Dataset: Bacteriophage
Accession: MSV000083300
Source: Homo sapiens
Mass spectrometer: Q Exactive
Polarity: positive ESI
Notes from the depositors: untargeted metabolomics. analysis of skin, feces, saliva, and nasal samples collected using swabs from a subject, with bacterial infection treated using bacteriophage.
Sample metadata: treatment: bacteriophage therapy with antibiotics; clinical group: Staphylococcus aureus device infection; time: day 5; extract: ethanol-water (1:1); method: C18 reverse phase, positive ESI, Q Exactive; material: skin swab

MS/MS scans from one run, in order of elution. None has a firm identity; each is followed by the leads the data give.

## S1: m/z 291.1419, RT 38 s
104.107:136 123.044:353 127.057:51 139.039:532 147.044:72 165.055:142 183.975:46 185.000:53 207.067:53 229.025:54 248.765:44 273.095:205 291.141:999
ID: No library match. Formula: undetermined. Fragments with one fitting formula: 123.044 C7H7O2+, 104.107 C5H14NO+.

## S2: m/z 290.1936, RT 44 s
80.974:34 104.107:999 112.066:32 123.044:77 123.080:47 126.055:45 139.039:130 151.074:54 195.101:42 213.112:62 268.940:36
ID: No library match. Formula: undetermined. Fragments with one fitting formula: 104.107 C5H14NO+.

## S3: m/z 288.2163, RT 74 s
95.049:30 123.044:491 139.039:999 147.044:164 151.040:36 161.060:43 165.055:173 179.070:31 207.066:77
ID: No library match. Formula: undetermined.

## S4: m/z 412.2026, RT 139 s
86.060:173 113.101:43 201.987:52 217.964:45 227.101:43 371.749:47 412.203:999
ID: Tentative composition C19H32NaO8+. The selected precursor is its M+1 isotope peak.

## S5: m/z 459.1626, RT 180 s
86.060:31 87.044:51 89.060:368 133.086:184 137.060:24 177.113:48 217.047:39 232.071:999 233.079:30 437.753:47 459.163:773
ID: Tentatively COc1cc(C(O)C(CO)Oc2c(OC)cc(C=CCO)cc2OC)cc(OC)c1O (C22H28O9, [M+Na]+).
Peak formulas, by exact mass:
  459.163: C22H28NaO9+ (precursor)
  232.071: C11H13NaO4+•
  177.113: C8H17O4+
  133.086: C6H13O3+
  89.060: C4H9O2+
  87.044: C4H7O2+
Candidates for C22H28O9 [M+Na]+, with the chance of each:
  COc1cc(C(O)C(CO)Oc2c(OC)cc(C=CCO)cc2OC)cc(OC)c1O 0.53
  something else 0.47

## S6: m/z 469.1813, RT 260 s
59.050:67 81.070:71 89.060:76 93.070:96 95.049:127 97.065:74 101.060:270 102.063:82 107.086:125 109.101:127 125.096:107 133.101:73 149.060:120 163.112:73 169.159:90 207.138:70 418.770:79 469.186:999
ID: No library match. Formula candidates: C21H29N2O10+ 0.37. Fragments with one fitting formula: 169.159 C11H21O+, 163.112 C11H15O+, 133.101 C10H13+, 125.096 C8H13O+, 109.101 C8H13+, 107.086 C8H11+, 101.060 C5H9O2+, 97.065 C6H9O+, 95.049 C6H7O+, 93.070 C7H9+, 89.060 C4H9O2+, 81.070 C6H9+.

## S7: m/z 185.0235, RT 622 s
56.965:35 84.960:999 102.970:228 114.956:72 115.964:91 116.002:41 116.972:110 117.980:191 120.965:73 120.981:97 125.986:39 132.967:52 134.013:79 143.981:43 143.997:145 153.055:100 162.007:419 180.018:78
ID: Probably not a sample metabolite as such: calcium adduct ion, CaC5H9N2O3+.
